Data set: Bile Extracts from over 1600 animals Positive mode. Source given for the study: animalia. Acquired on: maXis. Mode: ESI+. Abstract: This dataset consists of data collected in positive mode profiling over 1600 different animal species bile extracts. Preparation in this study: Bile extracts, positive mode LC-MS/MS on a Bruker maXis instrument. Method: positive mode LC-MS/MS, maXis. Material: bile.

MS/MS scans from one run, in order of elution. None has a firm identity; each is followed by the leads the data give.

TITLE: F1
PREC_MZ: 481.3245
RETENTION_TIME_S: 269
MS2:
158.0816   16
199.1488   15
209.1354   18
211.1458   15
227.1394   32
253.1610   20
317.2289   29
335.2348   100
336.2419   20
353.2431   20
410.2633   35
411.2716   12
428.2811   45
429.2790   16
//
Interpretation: Tentatively 7-oxo-glycodeoxycholate, CC(CCC(=O)NCC(=O)O)C1CCC2C3C(=O)CC4CC(O)CCC4(C)C3CC(O)C12C (C26H41NO6, [M+NH4]+). Likely class: Steroids and steroid derivatives. Estimated probability 0.63.
Annotated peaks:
- 158.0816: C7H12NO3+
- 199.1488: C15H19+
- 227.1394: C11H19N2O3+
- 335.2348: C24H31O+
- 353.2431: C19H33N2O4+
- 410.2633: C23H38O6+•
- 411.2716: C23H39O6+ loss of C3H6N2
- 428.2811: C26H38NO4+ loss of 2 H2O + NH3
Candidates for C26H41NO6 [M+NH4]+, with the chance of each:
- 0.63 7-oxo-glycodeoxycholate, CC(CCC(=O)NCC(=O)O)C1CCC2C3C(=O)CC4CC(O)CCC4(C)C3CC(O)C12C
- 0.37 something else

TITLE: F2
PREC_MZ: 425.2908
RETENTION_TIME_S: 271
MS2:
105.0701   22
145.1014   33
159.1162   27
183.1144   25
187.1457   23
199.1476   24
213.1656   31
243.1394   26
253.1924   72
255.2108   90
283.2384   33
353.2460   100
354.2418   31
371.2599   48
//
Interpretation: Ion formula probably C24H41O6+. A better scan would help confirm this. Some main peaks are unassigned, so the spectrum may be mixed.

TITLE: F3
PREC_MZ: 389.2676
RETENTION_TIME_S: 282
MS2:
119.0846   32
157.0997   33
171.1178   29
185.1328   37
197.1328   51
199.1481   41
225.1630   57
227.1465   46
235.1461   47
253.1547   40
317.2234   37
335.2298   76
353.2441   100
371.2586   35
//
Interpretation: Composition C24H37O4+; not identified further.

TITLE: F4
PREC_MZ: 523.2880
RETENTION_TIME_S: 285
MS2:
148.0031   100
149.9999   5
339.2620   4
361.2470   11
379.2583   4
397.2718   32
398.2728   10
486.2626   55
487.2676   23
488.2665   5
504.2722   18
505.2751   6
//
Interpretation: Likely Taurodeoxycholic acid, CC(CCC(=O)NCCS(=O)(=O)O)C1CCC2C3CCC4CC(O)CCC4(C)C3CC(O)C12C or a close isomer (C26H45NO6S, [M+Na]+). The selected precursor is its M+1 isotope peak. Estimated probability 0.77.

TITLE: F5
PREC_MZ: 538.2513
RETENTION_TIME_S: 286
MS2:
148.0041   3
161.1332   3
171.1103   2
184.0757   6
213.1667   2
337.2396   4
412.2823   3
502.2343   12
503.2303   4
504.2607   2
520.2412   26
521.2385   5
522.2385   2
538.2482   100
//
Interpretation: Mass differences fit H2O to 520.2412. Small ions: 161.1332 C12H17+.

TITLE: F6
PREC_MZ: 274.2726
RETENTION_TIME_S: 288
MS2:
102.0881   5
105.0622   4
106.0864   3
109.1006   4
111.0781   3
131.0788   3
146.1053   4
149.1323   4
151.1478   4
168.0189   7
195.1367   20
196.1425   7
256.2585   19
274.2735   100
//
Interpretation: Ion formula probably C16H36NO2+.

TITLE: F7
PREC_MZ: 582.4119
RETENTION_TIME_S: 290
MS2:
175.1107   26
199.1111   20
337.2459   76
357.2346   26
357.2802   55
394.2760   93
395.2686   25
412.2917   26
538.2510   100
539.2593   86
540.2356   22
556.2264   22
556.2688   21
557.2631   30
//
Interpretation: Ion formula probably C31H56N3O7+. This ion alone may not settle the call.

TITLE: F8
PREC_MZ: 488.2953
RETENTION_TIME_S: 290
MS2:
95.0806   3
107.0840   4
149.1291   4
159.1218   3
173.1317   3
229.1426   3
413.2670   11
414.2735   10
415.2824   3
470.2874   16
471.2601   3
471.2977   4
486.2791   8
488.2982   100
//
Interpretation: Ion formula probably C26H43NNaO6+. Likely class: Steroids and steroid derivatives. Estimated probability 0.80.
Annotated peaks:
- 173.1317: C13H17+
- 229.1426: C12H21O4+
- 470.2874: C26H41NNaO5+ loss of H2O
- 471.2977: C26H42NNaO5+•
- 488.2982: precursor

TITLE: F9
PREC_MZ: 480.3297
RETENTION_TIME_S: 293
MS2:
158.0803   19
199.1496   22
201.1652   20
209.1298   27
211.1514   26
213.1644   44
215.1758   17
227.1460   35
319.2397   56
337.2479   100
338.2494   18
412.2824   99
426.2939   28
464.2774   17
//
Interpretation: Composition C27H46NO6+; not identified further. A better scan would help confirm this.

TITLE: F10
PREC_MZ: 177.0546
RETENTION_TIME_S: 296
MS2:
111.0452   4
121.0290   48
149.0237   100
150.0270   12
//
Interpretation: Tentatively Monoethyl phthalate, CCOC(=O)c1ccccc1C(=O)O (C10H10O4, [M+H-H2O]+). Estimated probability 0.60.
Annotated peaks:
- 121.0290: C7H5O2+ loss of C3H4O
- 149.0237: C8H5O3+ loss of C2H4
Candidates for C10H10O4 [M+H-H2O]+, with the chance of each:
- 0.60 Monoethyl phthalate, CCOC(=O)c1ccccc1C(=O)O
- 0.40 something else

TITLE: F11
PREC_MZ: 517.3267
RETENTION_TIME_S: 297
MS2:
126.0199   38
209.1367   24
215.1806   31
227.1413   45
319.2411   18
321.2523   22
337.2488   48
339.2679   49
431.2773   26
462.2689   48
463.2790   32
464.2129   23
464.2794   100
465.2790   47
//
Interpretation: Likely Taurodeoxycholic acid, CC(CCC(=O)NCCS(=O)(=O)O)C1CCC2C3CCC4CC(O)CCC4(C)C3CC(O)C12C or a close isomer (C26H45NO6S, [M+NH4]+). Estimated probability 0.77.
Annotated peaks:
- 227.1413: C16H19O+
- 321.2523: C19H33N2O2+
- 339.2679: C24H35O+
- 464.2794: C26H42NO4S+ loss of 2 H2O + NH3
- 465.2790: C25H41N2O4S+ loss of CH8O2
Candidates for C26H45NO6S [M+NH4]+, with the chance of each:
- 0.28 Taurodeoxycholic acid, CC(CCC(=O)NCCS(=O)(=O)O)C1CCC2C3CCC4CC(O)CCC4(C)C3CC(O)C12C
- 0.05 CC(CCC(=O)NCCS(=O)(=O)O)C1CCC2C1C(C)CC1C2C(O)CC2CC(O)CCC21C
- 0.03 CC(CCC(=O)NCCS(=O)(=O)O)C1CCC2C3C(O)CC4C(O)CCCC4(C)C3CCC12C
- 0.64 something else

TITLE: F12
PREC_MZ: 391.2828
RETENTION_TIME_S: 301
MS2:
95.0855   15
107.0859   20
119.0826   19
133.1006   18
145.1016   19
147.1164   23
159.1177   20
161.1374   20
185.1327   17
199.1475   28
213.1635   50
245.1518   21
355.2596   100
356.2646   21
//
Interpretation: Composition C24H39O4+; not identified further.

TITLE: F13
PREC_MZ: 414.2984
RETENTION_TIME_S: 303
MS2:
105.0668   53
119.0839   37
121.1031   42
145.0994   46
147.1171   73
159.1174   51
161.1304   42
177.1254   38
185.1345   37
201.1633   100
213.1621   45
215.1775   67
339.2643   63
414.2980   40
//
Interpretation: Composition C26H40NO3+; not identified further. A better scan would help confirm this.

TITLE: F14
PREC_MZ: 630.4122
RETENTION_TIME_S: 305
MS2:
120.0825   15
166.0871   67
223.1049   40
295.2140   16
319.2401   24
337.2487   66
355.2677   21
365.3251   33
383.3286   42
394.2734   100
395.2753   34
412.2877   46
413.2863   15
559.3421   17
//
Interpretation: C35H56N3O7+; most likely C35H52N2O7 as [M+NH4]+. No structure assigned. Estimated probability 0.87.
Annotated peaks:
- 295.2140: C17H29NO3+•
- 319.2401: C24H31+
- 337.2487: C19H33N2O3+
- 383.3286: C27H43O+
- 394.2734: C26H36NO2+
- 413.2863: C23H41O6+
Candidates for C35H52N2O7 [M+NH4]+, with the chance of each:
- 0.19 CC(CCC(=O)NCC(=O)NC(Cc1ccccc1)C(=O)O)C1CCC2C3C(O)CC4CC(O)CCC4(C)C3CC(O)C12C (in silico)
- 0.81 something else

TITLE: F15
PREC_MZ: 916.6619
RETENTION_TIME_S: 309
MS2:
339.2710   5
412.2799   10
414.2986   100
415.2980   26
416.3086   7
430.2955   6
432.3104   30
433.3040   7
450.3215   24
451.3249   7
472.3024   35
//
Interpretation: Ion formula probably C52H90N3O10+. This ion alone may not settle the call. Estimated probability 0.90.
Annotated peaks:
- 412.2799: C21H38N3O5+
- 414.2986: C26H40NO3+
- 415.2980: C30H39O+
- 416.3086: C21H42N3O5+
- 430.2955: C26H40NO4+
- 432.3104: C26H42NO4+
- 433.3040: C25H41N2O4+
- 450.3215: C26H44NO5+

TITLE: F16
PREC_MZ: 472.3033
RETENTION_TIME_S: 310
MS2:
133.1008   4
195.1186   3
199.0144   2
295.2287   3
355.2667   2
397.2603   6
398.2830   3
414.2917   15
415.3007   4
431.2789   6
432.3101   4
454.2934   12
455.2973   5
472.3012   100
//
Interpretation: Ion formula probably C26H43NNaO5+. Likely class: Steroids and steroid derivatives. A better scan would help confirm this. Estimated probability 0.87.
Annotated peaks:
- 133.1008: C10H13+
- 398.2830: C26H38O3+•
- 431.2789: C26H39O5+ loss of H4NNa
- 454.2934: C26H41NNaO4+ loss of H2O
- 472.3012: precursor

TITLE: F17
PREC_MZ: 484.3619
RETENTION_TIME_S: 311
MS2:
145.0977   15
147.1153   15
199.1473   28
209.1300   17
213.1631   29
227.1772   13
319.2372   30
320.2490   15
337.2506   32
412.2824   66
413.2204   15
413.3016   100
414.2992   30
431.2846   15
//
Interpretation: Ion formula probably C27H50NO6+. Estimated probability 0.85.
Annotated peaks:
- 199.1473: C15H19+
- 213.1631: C16H21+
- 320.2490: C24H32+•
- 337.2506: C24H33O+
- 412.2824: C23H40O6+•
- 413.3016: C27H41O3+ loss of H9NO3
- 414.2992: C26H40NO3+ loss of CH10O3

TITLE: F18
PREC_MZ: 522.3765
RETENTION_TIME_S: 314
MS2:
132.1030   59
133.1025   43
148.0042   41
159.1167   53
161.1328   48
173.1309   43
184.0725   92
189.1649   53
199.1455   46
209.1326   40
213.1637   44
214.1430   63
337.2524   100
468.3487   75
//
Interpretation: Small ions: 161.1328 C12H17+, 159.1167 C12H15+.

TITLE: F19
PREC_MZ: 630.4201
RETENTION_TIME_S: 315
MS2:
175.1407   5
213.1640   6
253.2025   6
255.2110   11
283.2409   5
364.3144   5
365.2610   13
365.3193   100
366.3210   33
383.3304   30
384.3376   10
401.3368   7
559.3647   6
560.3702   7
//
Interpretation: C33H60NO10+; most likely C33H56O10 as [M+NH4]+. No structure assigned.

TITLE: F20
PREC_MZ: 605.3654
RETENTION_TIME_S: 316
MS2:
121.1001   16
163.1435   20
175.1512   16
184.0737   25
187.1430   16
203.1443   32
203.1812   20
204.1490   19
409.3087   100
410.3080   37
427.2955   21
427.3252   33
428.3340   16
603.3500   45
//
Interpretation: Small ions: 163.1435 C7H19N2O2+.

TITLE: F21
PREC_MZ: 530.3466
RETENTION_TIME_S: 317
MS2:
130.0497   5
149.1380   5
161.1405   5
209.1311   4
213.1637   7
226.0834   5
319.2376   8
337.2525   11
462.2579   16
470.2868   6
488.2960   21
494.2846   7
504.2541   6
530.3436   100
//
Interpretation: Ion formula probably C29H49NNaO6+. A better scan would help confirm this.

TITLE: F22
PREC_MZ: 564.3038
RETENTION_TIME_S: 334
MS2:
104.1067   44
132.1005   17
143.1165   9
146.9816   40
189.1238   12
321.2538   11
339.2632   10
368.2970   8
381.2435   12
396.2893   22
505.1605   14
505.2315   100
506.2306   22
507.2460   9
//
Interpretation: Likely the lipid LPC 20:5 (C28H48NO7P, [M+Na]+). Estimated probability 0.76.
Annotated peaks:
- 104.1067: C5H14NO+
- 132.1005: C6H14NO2+
- 146.9816: C2H5NaO4P+
- 189.1238: C11H18NaO+
- 381.2435: C25H33O3+
- 396.2893: C26H38NO2+
- 505.2315: C25H39NaO7P+ loss of C3H9N
- 507.2460: C25H41NaO7P+ loss of C3H7N

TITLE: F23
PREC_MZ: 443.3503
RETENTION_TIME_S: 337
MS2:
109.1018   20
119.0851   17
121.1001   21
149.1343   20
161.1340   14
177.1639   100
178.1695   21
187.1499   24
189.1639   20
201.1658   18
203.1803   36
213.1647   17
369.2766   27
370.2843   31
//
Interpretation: C29H47O3+; most likely C29H46O3 as [M+H]+. No structure assigned. A better scan would help confirm this. Estimated probability 0.80.
Annotated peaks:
- 109.1018: C8H13+
- 119.0851: C9H11+
- 121.1001: C9H13+
- 177.1639: C13H21+
- 189.1639: C14H21+
- 203.1803: C15H23+
- 213.1647: C16H21+
- 369.2766: C25H37O2+ loss of C4H10O
- 370.2843: C25H38O2+•

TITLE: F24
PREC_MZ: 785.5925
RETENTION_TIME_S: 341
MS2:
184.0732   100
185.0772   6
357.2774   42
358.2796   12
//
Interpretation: Unassigned.

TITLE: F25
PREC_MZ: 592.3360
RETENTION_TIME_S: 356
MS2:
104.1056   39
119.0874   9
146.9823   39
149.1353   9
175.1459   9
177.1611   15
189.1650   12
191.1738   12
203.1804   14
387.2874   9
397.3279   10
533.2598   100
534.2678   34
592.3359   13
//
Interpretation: Likely the lipid LPC 22:5 (C30H52NO7P, [M+Na]+). Estimated probability 0.76.
Annotated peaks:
- 146.9823: C2H5NaO4P+
- 533.2598: C27H43NaO7P+ loss of C3H9N
- 534.2678: C27H44NaO7P+•
- 592.3359: precursor

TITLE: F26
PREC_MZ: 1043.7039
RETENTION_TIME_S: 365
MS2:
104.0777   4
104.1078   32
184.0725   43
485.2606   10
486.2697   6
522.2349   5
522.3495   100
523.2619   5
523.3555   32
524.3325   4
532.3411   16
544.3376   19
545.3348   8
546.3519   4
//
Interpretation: Composition C52H105N2O14P2+; not identified further. Some main peaks are unassigned, so the spectrum may be mixed.

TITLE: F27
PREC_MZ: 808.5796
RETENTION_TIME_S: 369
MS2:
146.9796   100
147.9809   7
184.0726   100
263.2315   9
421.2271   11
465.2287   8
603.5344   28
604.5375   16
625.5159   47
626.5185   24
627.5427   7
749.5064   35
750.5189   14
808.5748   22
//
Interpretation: Ion formula probably C46H83NO8P+. A better scan would help confirm this. Estimated probability 0.88.
Annotated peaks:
- 184.0726: C5H15NO4P+
- 603.5344: C39H71O4+
- 604.5375: C35H75NO4P+
- 749.5064: C43H74O8P+ loss of C3H9N
- 750.5189: C43H75O8P+•
- 808.5748: precursor

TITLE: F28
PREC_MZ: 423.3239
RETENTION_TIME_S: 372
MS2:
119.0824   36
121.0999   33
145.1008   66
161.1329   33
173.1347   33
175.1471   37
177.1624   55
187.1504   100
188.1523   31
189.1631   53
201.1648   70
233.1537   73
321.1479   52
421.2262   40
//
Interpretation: Ion formula probably C27H44NaO2+. This ion alone may not settle the call. Estimated probability 0.71.
Annotated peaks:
- 121.0999: C9H13+
- 145.1008: C11H13+
- 161.1329: C12H17+
- 175.1471: C13H19+
- 177.1624: C13H21+
- 189.1631: C14H21+
- 233.1537: C15H21O2+

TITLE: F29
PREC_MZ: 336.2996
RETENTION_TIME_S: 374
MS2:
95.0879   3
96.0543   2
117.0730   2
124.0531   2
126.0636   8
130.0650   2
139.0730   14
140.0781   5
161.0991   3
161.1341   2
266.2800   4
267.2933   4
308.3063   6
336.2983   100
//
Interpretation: Ion formula probably C20H38N3O+.
